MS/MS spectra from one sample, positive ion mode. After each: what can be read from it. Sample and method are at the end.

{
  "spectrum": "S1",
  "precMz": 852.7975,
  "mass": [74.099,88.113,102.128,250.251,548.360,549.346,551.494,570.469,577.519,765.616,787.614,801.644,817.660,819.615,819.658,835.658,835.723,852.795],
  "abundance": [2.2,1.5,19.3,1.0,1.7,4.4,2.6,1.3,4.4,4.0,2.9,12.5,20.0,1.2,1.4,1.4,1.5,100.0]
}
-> By mass alone: 102.128 C6H16N+, 88.113 C5H14N+. It comes off at 603 s.

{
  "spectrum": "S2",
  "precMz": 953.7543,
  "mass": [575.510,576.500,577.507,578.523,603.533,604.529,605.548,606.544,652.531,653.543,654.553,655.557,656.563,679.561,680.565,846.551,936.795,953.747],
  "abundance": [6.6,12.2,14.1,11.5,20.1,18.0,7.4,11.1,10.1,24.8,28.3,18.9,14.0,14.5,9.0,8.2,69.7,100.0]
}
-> Composition C61H102NaO6+; not identified further. Another ion of the same compound would help confirm this. It comes off at 621 s.

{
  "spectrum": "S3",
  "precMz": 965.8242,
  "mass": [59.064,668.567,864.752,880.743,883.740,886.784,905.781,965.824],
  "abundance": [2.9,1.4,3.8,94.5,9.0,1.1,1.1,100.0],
  "label": ["","","","C56H98NO6+ (C5H11N lost)","","","","C61H109N2O6+ (precursor)"]
}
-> Ion formula probably C61H109N2O6+. Another ion of the same compound would help confirm this. Estimated probability 0.64. It comes off at 622 s.

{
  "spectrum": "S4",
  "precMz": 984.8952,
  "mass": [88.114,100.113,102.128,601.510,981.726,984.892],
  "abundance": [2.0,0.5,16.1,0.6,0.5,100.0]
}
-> Ion formula probably C63H118NO6+. Likely class: Glycerolipids. Estimated probability 0.87. It comes off at 629 s.

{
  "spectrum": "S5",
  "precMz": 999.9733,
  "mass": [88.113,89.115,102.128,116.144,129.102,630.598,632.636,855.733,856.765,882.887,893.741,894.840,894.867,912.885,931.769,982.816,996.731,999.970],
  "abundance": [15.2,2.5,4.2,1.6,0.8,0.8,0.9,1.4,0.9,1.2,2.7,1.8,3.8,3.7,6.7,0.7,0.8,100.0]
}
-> By mass alone: 116.144 C7H18N+, 102.128 C6H16N+. It comes off at 629 s.

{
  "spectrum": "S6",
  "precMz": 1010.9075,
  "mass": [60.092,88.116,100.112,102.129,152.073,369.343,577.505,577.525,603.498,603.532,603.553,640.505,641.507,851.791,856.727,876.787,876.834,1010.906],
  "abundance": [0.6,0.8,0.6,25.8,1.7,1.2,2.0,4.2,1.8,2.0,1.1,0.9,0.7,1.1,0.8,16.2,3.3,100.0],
  "label": ["","","","","","","","C40H67NO+•","C38H67O5+","C39H71O4+","C36H75O6+","","","","","","","C65H120NO6+ (precursor)"]
}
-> Ion formula probably C65H120NO6+. Estimated probability 0.76. It comes off at 632 s.

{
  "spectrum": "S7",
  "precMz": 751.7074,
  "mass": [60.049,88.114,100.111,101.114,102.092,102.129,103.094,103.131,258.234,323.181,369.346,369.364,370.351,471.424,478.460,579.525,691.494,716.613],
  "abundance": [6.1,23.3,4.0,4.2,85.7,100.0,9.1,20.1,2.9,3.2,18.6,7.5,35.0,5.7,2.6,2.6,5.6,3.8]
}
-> By mass alone: 102.129 C6H16N+, 102.092 C5H12NO+. It comes off at 641 s.

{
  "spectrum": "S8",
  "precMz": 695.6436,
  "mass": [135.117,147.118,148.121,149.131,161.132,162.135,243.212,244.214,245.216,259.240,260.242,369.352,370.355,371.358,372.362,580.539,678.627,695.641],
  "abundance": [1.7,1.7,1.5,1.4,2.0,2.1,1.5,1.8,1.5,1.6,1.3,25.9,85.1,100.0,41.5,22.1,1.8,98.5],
  "label": ["","","","","","","","","","","","C27H45+","","","","","","C46H83N2O2+ (precursor)"]
}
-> Ion formula probably C46H83N2O2+. Another ion of the same compound would help confirm this. Estimated probability 0.54. It comes off at 645 s.

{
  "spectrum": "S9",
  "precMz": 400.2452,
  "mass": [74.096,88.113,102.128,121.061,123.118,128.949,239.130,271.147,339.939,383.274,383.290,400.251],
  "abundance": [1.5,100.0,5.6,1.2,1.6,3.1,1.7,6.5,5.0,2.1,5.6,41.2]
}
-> Tentative formulas, best first: C17H39NO7P+ 0.41. By mass alone: 102.128 C6H16N+, 88.113 C5H14N+. It comes off at 671 s.

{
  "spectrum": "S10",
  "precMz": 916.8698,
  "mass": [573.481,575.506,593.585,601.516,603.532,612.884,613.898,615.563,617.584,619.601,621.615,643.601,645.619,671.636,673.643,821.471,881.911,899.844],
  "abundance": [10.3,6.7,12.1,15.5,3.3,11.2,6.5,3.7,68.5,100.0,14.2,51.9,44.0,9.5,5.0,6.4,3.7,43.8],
  "label": ["","C37H67O4+","C39H77O3+","","","","","","C41H77O3+","C41H79O3+","C41H81O3+","C43H79O3+","C43H81O3+","C45H83O3+","","","","C59H111O5+ (NH3 lost)"]
}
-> Ion formula probably C59H114NO5+. It comes off at 675 s.

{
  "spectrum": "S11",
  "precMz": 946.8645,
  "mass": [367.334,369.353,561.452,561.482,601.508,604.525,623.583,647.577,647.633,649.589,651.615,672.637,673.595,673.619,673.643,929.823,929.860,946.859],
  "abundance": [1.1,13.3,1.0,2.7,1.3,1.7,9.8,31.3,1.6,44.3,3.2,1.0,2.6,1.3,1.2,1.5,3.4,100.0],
  "label": ["","C27H45+","","","","","","C45H75O2+","","C45H77O2+","","","C47H77O2+","","","","","C63H112NO4+ (precursor)"]
}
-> Ion formula probably C63H112NO4+. Estimated probability 0.64. It comes off at 695 s.

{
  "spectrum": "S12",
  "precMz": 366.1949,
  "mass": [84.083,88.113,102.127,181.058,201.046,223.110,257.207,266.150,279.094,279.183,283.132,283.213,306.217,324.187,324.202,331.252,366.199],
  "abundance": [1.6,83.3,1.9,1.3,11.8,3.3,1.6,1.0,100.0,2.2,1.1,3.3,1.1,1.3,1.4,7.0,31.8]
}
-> Tentative formulas, best first: C25H24N3+ 0.12. By mass alone: 88.113 C5H14N+. It comes off at 705 s.

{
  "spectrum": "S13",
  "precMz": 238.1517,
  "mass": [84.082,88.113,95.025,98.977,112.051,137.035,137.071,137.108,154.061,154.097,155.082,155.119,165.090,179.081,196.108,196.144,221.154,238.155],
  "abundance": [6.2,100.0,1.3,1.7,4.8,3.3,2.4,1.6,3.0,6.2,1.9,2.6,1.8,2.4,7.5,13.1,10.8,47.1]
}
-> By mass alone: 84.082 C5H10N+. It comes off at 720 s.

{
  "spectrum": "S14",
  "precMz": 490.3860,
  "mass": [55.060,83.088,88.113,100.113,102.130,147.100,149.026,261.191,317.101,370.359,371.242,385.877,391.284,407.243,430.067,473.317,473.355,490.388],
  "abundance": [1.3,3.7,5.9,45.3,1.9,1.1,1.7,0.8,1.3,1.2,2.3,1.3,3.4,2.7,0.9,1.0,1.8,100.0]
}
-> Tentative formulas, best first: C30H52NO4+ 0.11. By mass alone: 100.113 C6H14N+, 88.113 C5H14N+. It comes off at 726 s.

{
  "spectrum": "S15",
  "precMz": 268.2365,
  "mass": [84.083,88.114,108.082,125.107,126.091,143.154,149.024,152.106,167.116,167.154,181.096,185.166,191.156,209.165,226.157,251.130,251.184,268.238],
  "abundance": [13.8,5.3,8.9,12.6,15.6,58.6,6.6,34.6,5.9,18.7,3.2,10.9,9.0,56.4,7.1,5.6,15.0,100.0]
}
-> By mass alone: 167.154 C10H19N2+, 143.154 C8H19N2+, 125.107 C7H13N2+. It comes off at 741 s.

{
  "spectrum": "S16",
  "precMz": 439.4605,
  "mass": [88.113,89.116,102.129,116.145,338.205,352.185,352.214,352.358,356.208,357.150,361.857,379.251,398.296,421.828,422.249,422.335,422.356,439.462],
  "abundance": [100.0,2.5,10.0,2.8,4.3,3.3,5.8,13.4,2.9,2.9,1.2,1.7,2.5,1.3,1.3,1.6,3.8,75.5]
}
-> Tentative formulas, best first: C28H59N2O+ 0.15. By mass alone: 102.129 C6H16N+, 88.113 C5H14N+. It comes off at 759 s.

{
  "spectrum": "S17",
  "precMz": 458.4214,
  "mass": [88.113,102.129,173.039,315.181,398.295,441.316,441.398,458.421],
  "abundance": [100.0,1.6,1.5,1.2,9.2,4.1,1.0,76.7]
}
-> Tentative formulas, best first: C27H56NO4+ 0.77; C27H57ClN3+ 0.09. By mass alone: 88.113 C5H14N+. It comes off at 775 s.

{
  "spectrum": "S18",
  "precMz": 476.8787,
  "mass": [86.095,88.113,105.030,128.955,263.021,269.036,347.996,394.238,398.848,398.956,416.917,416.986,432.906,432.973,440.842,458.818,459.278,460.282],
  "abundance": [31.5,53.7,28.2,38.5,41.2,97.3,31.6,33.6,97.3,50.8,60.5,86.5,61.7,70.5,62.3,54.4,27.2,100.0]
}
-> Unknown. It comes off at 797 s.

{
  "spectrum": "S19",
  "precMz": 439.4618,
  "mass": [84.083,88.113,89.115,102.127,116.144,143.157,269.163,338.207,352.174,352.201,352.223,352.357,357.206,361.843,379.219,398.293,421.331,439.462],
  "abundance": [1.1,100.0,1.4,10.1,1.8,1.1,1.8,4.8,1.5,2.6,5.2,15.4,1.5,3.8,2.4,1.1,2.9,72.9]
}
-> Tentative formulas, best first: C28H59N2O+ 0.44. By mass alone: 102.127 C6H16N+, 88.113 C5H14N+. It comes off at 812 s.

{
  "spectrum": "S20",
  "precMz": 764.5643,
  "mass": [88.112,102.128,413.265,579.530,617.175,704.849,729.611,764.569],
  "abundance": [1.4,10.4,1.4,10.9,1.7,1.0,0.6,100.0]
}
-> By mass alone: 102.128 C6H16N+, 88.112 C5H14N+. It comes off at 818 s.

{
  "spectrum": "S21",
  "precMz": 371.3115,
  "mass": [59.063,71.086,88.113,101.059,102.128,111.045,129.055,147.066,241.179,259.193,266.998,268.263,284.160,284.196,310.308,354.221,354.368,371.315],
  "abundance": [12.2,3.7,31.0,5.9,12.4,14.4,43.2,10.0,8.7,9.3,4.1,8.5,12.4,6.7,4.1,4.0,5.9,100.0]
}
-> By mass alone: 129.055 C6H9O3+, 111.045 C6H7O2+, 102.128 C6H16N+, 71.086 C5H11+. It comes off at 843 s.

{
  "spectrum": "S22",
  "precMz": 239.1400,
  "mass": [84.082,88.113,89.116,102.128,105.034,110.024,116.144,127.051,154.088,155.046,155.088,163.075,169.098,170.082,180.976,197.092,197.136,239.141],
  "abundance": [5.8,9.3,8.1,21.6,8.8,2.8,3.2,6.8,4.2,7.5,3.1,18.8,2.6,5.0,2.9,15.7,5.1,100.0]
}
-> Tentative formulas, best first: C12H19N2O3+ 0.12. Precursor loses C3H6 to 197.092. By mass alone: 170.082 C8H12NO3+, 110.024 C5H4NO2+, 102.128 C6H16N+, 88.113 C5H14N+. It comes off at 864 s.

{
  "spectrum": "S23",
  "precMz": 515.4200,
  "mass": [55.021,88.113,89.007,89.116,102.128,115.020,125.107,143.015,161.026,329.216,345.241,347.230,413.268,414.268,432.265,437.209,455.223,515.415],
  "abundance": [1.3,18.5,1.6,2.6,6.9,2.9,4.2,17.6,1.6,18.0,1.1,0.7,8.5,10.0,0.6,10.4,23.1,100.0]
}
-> By mass alone: 125.107 C7H13N2+, 102.128 C6H16N+. It comes off at 899 s.

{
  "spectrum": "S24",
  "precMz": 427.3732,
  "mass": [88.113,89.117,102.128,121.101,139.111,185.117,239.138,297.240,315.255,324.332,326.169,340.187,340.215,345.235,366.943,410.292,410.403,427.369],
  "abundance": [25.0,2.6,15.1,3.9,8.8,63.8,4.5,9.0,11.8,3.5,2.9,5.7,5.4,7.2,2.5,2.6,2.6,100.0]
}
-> By mass alone: 121.101 C9H13+, 102.128 C6H16N+. It comes off at 902 s.

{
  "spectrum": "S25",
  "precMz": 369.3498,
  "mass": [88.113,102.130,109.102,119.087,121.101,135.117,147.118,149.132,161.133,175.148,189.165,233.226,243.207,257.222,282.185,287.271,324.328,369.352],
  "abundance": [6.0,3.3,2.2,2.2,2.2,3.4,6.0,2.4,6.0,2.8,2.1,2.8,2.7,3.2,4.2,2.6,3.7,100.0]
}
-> Precursor loses CH3NO to 324.328. By mass alone: 161.133 C12H17+, 135.117 C10H15+, 121.101 C9H13+, 109.102 C8H13+, 88.113 C5H14N+. It comes off at 904 s.

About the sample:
Sample origin: Homo sapiens
Study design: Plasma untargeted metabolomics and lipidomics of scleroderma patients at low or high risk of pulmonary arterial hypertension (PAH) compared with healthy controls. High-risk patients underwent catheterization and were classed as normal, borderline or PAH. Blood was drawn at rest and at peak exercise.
Run details: method: reversed-phase LC-MS, positive mode, QTOF; clinical group: scleroderma, low risk of PAH; treatment: rest; material: plasma
Study: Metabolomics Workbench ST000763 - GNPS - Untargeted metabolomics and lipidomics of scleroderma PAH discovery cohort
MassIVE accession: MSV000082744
